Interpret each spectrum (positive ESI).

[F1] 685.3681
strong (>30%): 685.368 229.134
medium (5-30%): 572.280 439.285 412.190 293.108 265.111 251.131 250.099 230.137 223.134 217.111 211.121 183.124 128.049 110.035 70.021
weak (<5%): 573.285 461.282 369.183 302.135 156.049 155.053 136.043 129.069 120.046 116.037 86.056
Low-mass fragments fit 128.049 C9H6N+, 110.035 C4H4N3O+. Eluted at 3.3 min.

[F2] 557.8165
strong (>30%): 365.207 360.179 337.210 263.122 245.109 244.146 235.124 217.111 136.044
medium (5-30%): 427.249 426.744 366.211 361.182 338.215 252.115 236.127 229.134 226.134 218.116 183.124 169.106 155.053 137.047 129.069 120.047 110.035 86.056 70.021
Low-mass fragments fit 129.069 C10H9+, 110.035 C4H4N3O+. Eluted at 3.1 min.

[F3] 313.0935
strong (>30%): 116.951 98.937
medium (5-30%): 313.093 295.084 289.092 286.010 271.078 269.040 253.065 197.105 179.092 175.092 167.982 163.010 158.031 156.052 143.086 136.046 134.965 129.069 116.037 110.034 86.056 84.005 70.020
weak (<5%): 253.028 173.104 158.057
Low-mass fragments fit 143.086 C11H11+, 110.034 C4H4N3O+. Eluted at 1.5 min.

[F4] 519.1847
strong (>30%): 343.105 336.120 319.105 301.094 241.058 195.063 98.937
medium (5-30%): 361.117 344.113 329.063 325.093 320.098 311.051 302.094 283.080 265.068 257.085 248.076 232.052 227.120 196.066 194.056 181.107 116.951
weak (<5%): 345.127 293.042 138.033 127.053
No annotation. Eluted at 2.0 min.

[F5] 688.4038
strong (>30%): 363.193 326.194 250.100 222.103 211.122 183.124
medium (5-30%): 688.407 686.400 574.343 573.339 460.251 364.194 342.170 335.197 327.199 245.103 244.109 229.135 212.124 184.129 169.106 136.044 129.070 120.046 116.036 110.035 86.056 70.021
Low-mass fragments fit 129.070 C10H9+, 110.035 C4H4N3O+. Eluted at 3.8 min.

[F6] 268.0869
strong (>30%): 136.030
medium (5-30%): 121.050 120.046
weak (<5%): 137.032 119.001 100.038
Unknown. Eluted at 0.4 min.

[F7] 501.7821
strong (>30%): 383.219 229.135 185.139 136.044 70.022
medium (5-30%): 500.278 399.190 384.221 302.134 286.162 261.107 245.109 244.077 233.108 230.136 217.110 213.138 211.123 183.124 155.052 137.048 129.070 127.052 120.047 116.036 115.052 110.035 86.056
Low-mass fragments fit 129.070 C10H9+, 110.035 C4H4N3O+. Eluted at 3.5 min.

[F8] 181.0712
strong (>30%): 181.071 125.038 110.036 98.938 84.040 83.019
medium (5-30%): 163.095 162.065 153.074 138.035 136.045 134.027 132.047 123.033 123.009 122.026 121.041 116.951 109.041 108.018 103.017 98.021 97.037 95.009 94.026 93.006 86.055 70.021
Ion formula probably C6H13O6+. Some main peaks are unassigned, so the spectrum may be mixed. Eluted at 0.5 min.

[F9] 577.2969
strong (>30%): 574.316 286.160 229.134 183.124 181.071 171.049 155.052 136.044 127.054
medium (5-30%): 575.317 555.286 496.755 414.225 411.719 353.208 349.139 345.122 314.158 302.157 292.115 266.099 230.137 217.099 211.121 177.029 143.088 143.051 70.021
Low-mass fragments fit 127.054 C10H7+. Eluted at 2.6 min.

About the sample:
Sample origin: Paenibacillus
Instrument: impact HD
Preparation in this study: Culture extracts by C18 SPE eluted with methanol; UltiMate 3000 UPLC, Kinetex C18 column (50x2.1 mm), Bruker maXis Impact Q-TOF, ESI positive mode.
Time: 96 h
Material: bacterial culture extract
Treatment: coffee extract
Medium: BHI
Title: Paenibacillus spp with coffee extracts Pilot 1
Keywords: Paenibacillus, Coffee
